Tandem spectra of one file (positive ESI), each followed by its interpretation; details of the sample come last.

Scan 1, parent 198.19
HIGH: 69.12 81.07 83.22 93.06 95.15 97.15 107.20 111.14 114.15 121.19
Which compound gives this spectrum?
Best ion formula, uncertain: C12H24NO+. The call may need more than this one scan. tR 1062 s. Collision energy 35.

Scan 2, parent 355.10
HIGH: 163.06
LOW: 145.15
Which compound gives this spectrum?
[M+H]+ of C16H18O9; probably Chlorogenic Acid, O=C(C=Cc1ccc(O)c(O)c1)OC1CC(O)(C(=O)O)CC(O)C1O or a near isomer. This scan alone may not settle the call. tR 1063 s. Collision energy 35.
Possible structures for C16H18O9 [M+H]+ (probability): 0.43 Chlorogenic Acid, O=C(C=Cc1ccc(O)c(O)c1)OC1CC(O)(C(=O)O)CC(O)C1O; 0.10 Cryptochlorogenic acid, O=C(C=Cc1ccc(O)c(O)c1)OC1C(O)CC(O)(C(=O)O)CC1O; 0.08 1-Caffeoylquinic acid, O=C(C=Cc1ccc(O)c(O)c1)OC1(C(=O)O)CC(O)C(O)C(O)C1; 0.03 O=C(C=Cc1ccc(O)c(O)c1)OC1CC(O)C(C(=O)O)C(O)C1O; 0.03 O=C(C=Cc1ccc(O)c(O)c1)OC(=O)C1(O)CC(O)C(O)C(O)C1; 0.33 something else

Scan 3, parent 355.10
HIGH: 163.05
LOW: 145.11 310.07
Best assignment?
The ion is C16H19O9+. This scan alone may not settle the call. tR 1065 s. Collision energy 35.

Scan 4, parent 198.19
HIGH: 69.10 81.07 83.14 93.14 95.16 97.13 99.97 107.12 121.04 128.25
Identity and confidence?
Best ion formula, uncertain: C12H24NO+. The call may need more than this one scan. tR 1066 s. Collision energy 35.

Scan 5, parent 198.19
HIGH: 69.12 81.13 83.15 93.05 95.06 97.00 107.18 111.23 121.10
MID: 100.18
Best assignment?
Best ion formula, uncertain: C12H24NO+. The call may need more than this one scan. tR 1067 s. Collision energy 35.

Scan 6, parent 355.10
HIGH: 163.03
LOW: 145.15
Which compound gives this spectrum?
The ion is C16H19O9+. This scan alone may not settle the call. tR 1068 s. Collision energy 35.

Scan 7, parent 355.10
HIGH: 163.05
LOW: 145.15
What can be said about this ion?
The ion is C16H19O9+. This scan alone may not settle the call. tR 1069 s. Collision energy 35.

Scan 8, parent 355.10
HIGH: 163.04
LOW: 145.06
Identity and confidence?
The ion is C16H19O9+. This scan alone may not settle the call. tR 1071 s. Collision energy 35.

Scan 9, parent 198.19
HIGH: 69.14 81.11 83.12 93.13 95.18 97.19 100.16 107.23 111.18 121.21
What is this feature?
Best ion formula, uncertain: C12H24NO+. The call may need more than this one scan. tR 1072 s. Collision energy 35.

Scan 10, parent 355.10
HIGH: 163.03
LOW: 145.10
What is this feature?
The ion is C16H19O9+. This scan alone may not settle the call. tR 1073 s. Collision energy 35.

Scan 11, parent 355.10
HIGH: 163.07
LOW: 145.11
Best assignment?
The ion is C16H19O9+. This scan alone may not settle the call. tR 1075 s. Collision energy 35.

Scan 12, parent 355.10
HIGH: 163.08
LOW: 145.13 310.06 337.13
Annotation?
The ion is C16H19O9+. This scan alone may not settle the call. tR 1077 s. Collision energy 35.

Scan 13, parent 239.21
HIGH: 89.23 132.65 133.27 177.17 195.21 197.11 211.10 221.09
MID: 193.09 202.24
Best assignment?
Best ion formula, uncertain: C14H27N2O+. The call may need more than this one scan. tR 1091 s. Collision energy 35.

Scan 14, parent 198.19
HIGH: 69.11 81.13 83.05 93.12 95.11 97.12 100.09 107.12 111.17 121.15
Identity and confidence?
Best ion formula, uncertain: C12H24NO+. The call may need more than this one scan. tR 1101 s. Collision energy 35.

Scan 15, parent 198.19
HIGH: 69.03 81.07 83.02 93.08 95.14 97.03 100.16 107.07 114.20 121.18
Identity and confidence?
Best ion formula, uncertain: C12H24NO+. The call may need more than this one scan. tR 1105 s. Collision energy 35.

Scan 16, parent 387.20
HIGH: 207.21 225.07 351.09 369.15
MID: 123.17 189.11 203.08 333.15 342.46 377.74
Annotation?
Best ion formula, uncertain: C19H31O8+. The call may need more than this one scan. tR 1118 s. Collision energy 35.

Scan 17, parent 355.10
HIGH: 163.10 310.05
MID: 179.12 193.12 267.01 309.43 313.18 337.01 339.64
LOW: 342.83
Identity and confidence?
Best ion formula, uncertain: C16H19O9+. The call may need more than this one scan. tR 1120 s. Collision energy 35.

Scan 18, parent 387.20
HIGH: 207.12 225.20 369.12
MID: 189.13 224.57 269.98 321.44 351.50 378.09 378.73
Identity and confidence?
Best ion formula, uncertain: C19H31O8+. The call may need more than this one scan. tR 1121 s. Collision energy 35.

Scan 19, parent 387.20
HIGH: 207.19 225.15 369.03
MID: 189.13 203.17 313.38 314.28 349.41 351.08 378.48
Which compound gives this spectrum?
Best ion formula, uncertain: C19H31O8+. The call may need more than this one scan. tR 1123 s. Collision energy 35.

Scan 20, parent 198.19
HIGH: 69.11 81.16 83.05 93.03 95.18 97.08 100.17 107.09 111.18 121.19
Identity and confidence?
Best ion formula, uncertain: C12H24NO+. The call may need more than this one scan. tR 1130 s. Collision energy 35.

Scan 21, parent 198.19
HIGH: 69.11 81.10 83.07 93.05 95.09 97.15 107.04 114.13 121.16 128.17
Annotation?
Best ion formula, uncertain: C12H24NO+. The call may need more than this one scan. tR 1136 s. Collision energy 35.

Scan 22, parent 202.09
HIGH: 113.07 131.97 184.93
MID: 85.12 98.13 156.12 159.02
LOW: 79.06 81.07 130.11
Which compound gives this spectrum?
Best ion formula, uncertain: C9H16NO2S+. The call may need more than this one scan. tR 1215 s. Collision energy 35.

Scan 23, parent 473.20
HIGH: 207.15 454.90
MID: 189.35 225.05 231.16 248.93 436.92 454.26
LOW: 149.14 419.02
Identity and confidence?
Best ion formula, uncertain: C22H33O11+. The call may need more than this one scan. tR 1222 s. Collision energy 35.

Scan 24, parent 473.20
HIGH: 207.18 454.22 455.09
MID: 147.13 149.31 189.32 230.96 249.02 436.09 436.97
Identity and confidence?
Best ion formula, uncertain: C22H33O11+. The call may need more than this one scan. tR 1224 s. Collision energy 35.

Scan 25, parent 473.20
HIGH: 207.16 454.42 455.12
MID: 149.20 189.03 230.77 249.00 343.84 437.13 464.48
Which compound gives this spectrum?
Best ion formula, uncertain: C22H33O11+. The call may need more than this one scan. tR 1229 s. Collision energy 35.

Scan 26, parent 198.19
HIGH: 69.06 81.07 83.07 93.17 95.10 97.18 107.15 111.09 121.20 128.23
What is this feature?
Best ion formula, uncertain: C12H24NO+. The call may need more than this one scan. tR 1234 s. Collision energy 35.

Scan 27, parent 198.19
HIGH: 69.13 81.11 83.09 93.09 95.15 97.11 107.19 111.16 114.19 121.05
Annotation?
Best ion formula, uncertain: C12H24NO+. The call may need more than this one scan. tR 1251 s. Collision energy 35.

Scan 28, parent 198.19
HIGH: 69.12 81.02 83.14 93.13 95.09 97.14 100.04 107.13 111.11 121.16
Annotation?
Best ion formula, uncertain: C12H24NO+. The call may need more than this one scan. tR 1262 s. Collision energy 35.

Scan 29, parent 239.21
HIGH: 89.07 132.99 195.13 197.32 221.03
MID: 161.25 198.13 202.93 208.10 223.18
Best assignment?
Best ion formula, uncertain: C14H27N2O+. The call may need more than this one scan. tR 1282 s. Collision energy 35.

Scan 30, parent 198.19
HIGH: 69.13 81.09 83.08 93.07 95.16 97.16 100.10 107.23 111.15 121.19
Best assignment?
Best ion formula, uncertain: C12H24NO+. The call may need more than this one scan. tR 1295 s. Collision energy 35.

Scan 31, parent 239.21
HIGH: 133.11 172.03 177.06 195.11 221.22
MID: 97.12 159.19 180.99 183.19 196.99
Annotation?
Best ion formula, uncertain: C14H27N2O+. The call may need more than this one scan. tR 1312 s. Collision energy 35.

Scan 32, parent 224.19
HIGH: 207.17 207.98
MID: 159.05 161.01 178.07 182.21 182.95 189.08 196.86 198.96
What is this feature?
Best ion formula, uncertain: C10H26NO4+. The call may need more than this one scan. tR 1317 s. Collision energy 35.

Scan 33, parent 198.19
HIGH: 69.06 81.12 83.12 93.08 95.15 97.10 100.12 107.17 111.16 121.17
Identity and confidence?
Best ion formula, uncertain: C12H24NO+. The call may need more than this one scan. tR 1341 s. Collision energy 35.

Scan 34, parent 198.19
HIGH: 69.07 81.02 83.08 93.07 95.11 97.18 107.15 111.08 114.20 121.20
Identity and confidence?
Best ion formula, uncertain: C12H24NO+. The call may need more than this one scan. tR 1343 s. Collision energy 35.

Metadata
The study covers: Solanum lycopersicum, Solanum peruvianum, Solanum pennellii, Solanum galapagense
MS platform: LTQ-FT (Thermo Fisher Scientific)
This injection: cultivar: Furikoma; organism: Solanum lycopersicum; tissue: fruit
Data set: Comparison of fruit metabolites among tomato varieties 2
